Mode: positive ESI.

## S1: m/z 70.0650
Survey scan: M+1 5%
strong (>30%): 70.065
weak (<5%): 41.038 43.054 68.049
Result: The ion is C4H8N+. (p = 0.99). Eluted at 2.4 min. CE 50.
Annotated peaks: 70.065 C4H8N+ (precursor) | 43.054 C3H7+ (loss of HCN) | 41.038 C3H5+ (loss of CH3N)

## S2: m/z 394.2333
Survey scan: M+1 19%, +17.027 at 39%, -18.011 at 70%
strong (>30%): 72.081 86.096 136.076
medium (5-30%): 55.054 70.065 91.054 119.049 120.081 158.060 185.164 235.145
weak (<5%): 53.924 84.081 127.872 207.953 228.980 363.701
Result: [M+H]+ of C20H31N3O5; a weak lead is Tyr-Val-Leu, CC(C)CC(NC(=O)C(NC(=O)C(N)Cc1ccc(O)cc1)C(C)C)C(=O)O or something close to it. (p = 0.52). Eluted at 2.4 min. CE 50.
Ranked candidates for C20H31N3O5 [M+H]+: Tyr-Val-Leu, CC(C)CC(NC(=O)C(NC(=O)C(N)Cc1ccc(O)cc1)C(C)C)C(=O)O 0.25 | Tyr-Val-Ile, CCC(C)C(NC(=O)C(NC(=O)C(N)Cc1ccc(O)cc1)C(C)C)C(=O)O 0.07 | other 0.68
Annotated peaks: 235.145 C13H19N2O2+ | 185.164 C10H21N2O+ | 158.060 C10H8NO+ | 136.076 C8H10NO+ | 120.081 C8H10N+ | 119.049 C8H7O+ | 91.054 C7H7+ | 86.096 C5H12N+ | 84.081 C5H10N+ | 72.081 C4H10N+ | 70.065 C4H8N+ | 55.054 C4H7+

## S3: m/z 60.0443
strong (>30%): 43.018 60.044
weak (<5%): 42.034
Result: The ion is C2H6NO+. Class: Carboximidic acids and derivatives. (p = 1.00). Eluted at 2.4 min. CE 50.
Annotated peaks: 60.044 C2H6NO+ (precursor) | 43.018 C2H3O+ (loss of NH3) | 42.034 C2H4N+ (loss of H2O)

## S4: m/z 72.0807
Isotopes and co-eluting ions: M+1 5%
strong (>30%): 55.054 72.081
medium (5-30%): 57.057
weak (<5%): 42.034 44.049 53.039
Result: The ion is C4H10N+. Possibly formed in the source. (p = 1.00). Eluted at 2.4 min. CE 50.
Annotated peaks: 72.081 C4H10N+ (precursor) | 55.054 C4H7+ (loss of NH3)

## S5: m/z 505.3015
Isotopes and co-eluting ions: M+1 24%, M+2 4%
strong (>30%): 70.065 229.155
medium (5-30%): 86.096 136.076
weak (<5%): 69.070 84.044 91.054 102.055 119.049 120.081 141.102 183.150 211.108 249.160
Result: [M+H]+ of C26H40N4O6; a weak lead is CCC(C)C(NC(=O)C1CCCN1C(=O)C(NC(=O)C(N)Cc1ccc(O)cc1)C(C)CC)C(=O)O or something close to it. (p = 0.52). Eluted at 2.4 min. CE 50.
Annotated peaks: 229.155 C11H21N2O3+ | 136.076 C8H10NO+ | 86.096 C5H12N+ | 70.065 C4H8N+

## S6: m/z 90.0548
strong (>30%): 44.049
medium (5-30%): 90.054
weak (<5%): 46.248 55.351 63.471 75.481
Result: C3H8NO2+; most likely C3H7NO2 as [M+H]+. No structure assigned. A better scan would help confirm this. (p = 0.78). Eluted at 2.4 min. CE 50.
Ranked candidates for C3H7NO2 [M+H]+: Sarcosine, CNCC(=O)O 0.33 | other 0.67
Annotated peaks: 90.054 C3H8NO2+ (precursor) | 44.049 C2H6N+ (loss of CH2O2)

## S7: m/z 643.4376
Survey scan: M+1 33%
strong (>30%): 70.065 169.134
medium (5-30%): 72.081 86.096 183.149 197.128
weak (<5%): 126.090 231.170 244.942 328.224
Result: Tentative composition C31H59N6O8+. (p = 0.57). Eluted at 2.4 min. CE 50.
Annotated peaks: 197.128 C10H17N2O2+ | 183.149 C10H19N2O+ | 169.134 C9H17N2O+ | 86.096 C5H12N+ | 72.081 C4H10N+ | 70.065 C4H8N+

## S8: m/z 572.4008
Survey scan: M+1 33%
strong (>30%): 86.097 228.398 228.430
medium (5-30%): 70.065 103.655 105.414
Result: Tentative composition C28H54N5O7+. Much of the strong signal is not assigned to this ion. Eluted at 2.4 min. CE 50.

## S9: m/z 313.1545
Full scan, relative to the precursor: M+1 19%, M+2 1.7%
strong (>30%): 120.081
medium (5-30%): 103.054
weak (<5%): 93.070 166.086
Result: Likely Phe-Phe, NC(Cc1ccccc1)C(=O)NC(Cc1ccccc1)C(=O)O or a close isomer (C18H20N2O3, [M+H]+). Class: Carboxylic acids and derivatives. (p = 0.82). Eluted at 2.4 min. CE 50.
Ranked candidates for C18H20N2O3 [M+H]+: Phe-Phe, NC(Cc1ccccc1)C(=O)NC(Cc1ccccc1)C(=O)O 0.82 | other 0.18
Annotated peaks: 120.081 C8H10N+ | 103.054 C8H7+

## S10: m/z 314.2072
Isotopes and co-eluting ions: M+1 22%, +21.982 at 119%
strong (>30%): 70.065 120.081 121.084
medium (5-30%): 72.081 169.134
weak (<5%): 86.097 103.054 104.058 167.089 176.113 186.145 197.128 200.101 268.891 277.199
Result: [M+H]+ of C15H27N3O4; a weak lead is Pro-Val-Val, CC(C)C(NC(=O)C(NC(=O)C1CCCN1)C(C)C)C(=O)O or something close to it. (p = 0.64). Eluted at 2.5 min. CE 50.
Ranked candidates for C15H27N3O4 [M+H]+: Pro-Val-Val, CC(C)C(NC(=O)C(NC(=O)C1CCCN1)C(C)C)C(=O)O 0.64 | other 0.36
Annotated peaks: 169.134 C9H17N2O+ | 120.081 C8H10N+ | 103.054 C8H7+ | 72.081 C4H10N+ | 70.065 C4H8N+

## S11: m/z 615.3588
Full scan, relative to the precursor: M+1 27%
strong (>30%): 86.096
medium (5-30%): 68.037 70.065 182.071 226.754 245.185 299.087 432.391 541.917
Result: Low-mass fragments fit 86.096 C5H12N+, 70.065 C4H8N+. Tentative formulas, best first: C29H51N4O10+, score 0.10. Eluted at 2.5 min. CE 50.

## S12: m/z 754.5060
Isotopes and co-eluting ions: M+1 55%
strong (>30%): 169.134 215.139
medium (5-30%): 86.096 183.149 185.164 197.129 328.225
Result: Tentative composition C37H68N7O9+. (p = 0.57). Eluted at 2.5 min. CE 50.
Annotated peaks: 328.225 C17H26N7+ | 215.139 C10H19N2O3+ | 197.129 C10H17N2O2+ | 185.164 C10H21N2O+ | 183.149 C10H19N2O+ | 169.134 C9H17N2O+ | 86.096 C5H12N+

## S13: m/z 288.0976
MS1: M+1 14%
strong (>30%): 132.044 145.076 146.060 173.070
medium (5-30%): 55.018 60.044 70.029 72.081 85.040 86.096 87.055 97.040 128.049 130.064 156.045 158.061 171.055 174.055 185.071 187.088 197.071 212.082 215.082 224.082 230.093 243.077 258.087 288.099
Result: C14H14N3O4+; most likely C14H13N3O4 as [M+H]+. No structure assigned. (p = 0.79). Eluted at 2.5 min. CE 50.
Annotated peaks: 288.099 C14H14N3O4+ (precursor) | 258.087 C13H12N3O3+ (loss of CH2O) | 243.077 C13H11N2O3+ (loss of CH3NO) | 224.082 C13H10N3O+ (loss of CH2O2 + H2O) | 215.082 C12H11N2O2+ (loss of C2H3NO2) | 212.082 C12H10N3O+ (loss of C2H4O3) | 197.071 C12H9N2O+ (loss of C2H5NO3) | 185.071 C11H9N2O+ | 174.055 C10H8NO2+ | 173.070 C10H9N2O+ | 171.055 C10H7N2O+ | 158.061 C10H8NO+ | 156.045 C10H6NO+ | 146.060 C9H8NO+ | 145.076 C9H9N2+ | 132.044 C8H6NO+ | 130.064 C9H8N+ | 128.049 C9H6N+ | 97.040 C4H5N2O+ | 87.055 C3H7N2O+ | 85.040 C3H5N2O+ | 70.029 C3H4NO+ | 60.044 C2H6NO+ | 55.018 C3H3O+

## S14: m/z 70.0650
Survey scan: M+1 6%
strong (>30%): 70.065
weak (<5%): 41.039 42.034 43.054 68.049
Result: C4H8N+; most likely C4H7N as [M+H]+. No structure assigned. (p = 0.88). Eluted at 2.5 min. CE 50.
Ranked candidates for C4H7N [M+H]+: 1-Pyrroline, C1=NCCC1 0.20 | other 0.80
Annotated peaks: 70.065 C4H8N+ (precursor) | 43.054 C3H7+ (loss of HCN) | 42.034 C2H4N+ (loss of C2H4) | 41.039 C3H5+ (loss of CH3N)

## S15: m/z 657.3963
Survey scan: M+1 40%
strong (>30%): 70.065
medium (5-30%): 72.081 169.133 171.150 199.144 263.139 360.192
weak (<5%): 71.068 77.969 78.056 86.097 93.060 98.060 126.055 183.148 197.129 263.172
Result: [M+H]+ of C34H52N6O7; a weak lead is CC(C)C(N)C(=O)NC(C(=O)NC(C(=O)N1CCCC1C(=O)N1CCCC1C(=O)NC(Cc1ccccc1)C(=O)O)C(C)C)C(C)C or something close to it. Class: Polypeptides. (p = 0.66). Eluted at 2.5 min. CE 50.
Ranked candidates for C34H52N6O7 [M+H]+: CC(C)C(N)C(=O)NC(C(=O)NC(C(=O)N1CCCC1C(=O)N1CCCC1C(=O)NC(Cc1ccccc1)C(=O)O)C(C)C)C(C)C 0.66 | other 0.34
Annotated peaks: 360.192 C19H26N3O4+ | 263.139 C14H19N2O3+ | 199.144 C10H19N2O2+ | 171.150 C9H19N2O+ | 169.133 C9H17N2O+ | 98.060 C5H8NO+ | 72.081 C4H10N+ | 70.065 C4H8N+

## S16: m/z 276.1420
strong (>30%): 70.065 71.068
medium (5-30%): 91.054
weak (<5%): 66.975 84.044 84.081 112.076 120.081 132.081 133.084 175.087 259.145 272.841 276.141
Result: Tentative composition C15H19N2O3+. What was isolated is the M+1 isotope of that ion. (p = 0.82). Eluted at 2.5 min. CE 50.

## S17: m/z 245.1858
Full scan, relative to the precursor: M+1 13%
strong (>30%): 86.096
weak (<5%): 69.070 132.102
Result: [M+H]+ of C12H24N2O3; a weak lead is H-Leu-Ile-OH, CCC(C)C(NC(=O)C(N)CC(C)C)C(=O)O or something close to it. Class: Carboxylic acids and derivatives. (p = 0.52). Eluted at 2.5 min. CE 50.
Ranked candidates for C12H24N2O3 [M+H]+: Isoleucylisoleucine, CCC(C)C(N)C(=O)NC(C(=O)O)C(C)CC 0.06 | Leucylleucine, CC(C)CC(N)C(=O)NC(CC(C)C)C(=O)O 0.05 | H-Leu-Ile-OH, CCC(C)C(NC(=O)C(N)CC(C)C)C(=O)O 0.05 | H-Ile-Leu-OH, CCC(C)C(N)C(=O)NC(CC(C)C)C(=O)O 0.04 | other 0.80
Annotated peaks: 86.096 C5H12N+

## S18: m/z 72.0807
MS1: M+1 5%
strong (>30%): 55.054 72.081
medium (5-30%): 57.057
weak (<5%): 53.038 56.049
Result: The ion is C4H10N+. Possibly formed in the source. (p = 1.00). Eluted at 2.5 min. CE 50.
Annotated peaks: 72.081 C4H10N+ (precursor) | 55.054 C4H7+ (loss of NH3)

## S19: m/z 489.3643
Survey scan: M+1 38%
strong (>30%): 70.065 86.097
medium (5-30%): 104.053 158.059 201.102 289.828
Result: Tentative composition C24H49N4O6+. Another ion of the same compound would help confirm this. (p = 0.66). Eluted at 2.5 min. CE 50.
Annotated peaks: 201.102 C12H13N2O+ | 158.059 C10H8NO+ | 86.097 C5H12N+ | 70.065 C4H8N+

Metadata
Organism or sample type: Escherichia coli
Mass spectrometer: Thermo Orbitrap Exploris 240
Sample metadata: material: culture supernatant; time: 4 h; strain: clinical isolate; dose: 4x MIC
Project: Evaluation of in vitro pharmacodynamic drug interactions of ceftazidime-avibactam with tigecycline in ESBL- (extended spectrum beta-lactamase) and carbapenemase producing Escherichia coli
